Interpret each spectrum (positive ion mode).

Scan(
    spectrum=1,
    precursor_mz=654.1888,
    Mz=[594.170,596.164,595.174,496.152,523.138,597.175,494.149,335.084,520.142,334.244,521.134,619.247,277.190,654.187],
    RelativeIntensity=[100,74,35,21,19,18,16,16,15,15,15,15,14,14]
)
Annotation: Mass differences fit C2H4O2 to 594.170. No confident formula. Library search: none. Observed at 496 s.

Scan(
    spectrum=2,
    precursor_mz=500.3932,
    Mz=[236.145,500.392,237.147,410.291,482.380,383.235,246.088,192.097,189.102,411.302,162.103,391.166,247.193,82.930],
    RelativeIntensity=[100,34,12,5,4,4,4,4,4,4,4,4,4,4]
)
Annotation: Best ion formula, uncertain: C28H54NO6+. Observed at 402 s.

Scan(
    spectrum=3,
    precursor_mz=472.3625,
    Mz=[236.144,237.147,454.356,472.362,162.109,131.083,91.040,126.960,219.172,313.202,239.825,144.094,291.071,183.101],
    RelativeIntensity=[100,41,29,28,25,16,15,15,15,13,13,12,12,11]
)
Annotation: Best ion formula, uncertain: C26H50NO6+. Observed at 373 s.

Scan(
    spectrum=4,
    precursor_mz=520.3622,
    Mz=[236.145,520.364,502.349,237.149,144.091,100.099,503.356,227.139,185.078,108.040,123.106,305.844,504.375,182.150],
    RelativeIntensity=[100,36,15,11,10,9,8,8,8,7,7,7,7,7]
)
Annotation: No confident formula. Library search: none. Observed at 367 s.

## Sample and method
Species named by the depositors: Porites
Instrument: maXis
Run details: method: maXis QTOF
Title: Coral Interface Metabolomics
Repository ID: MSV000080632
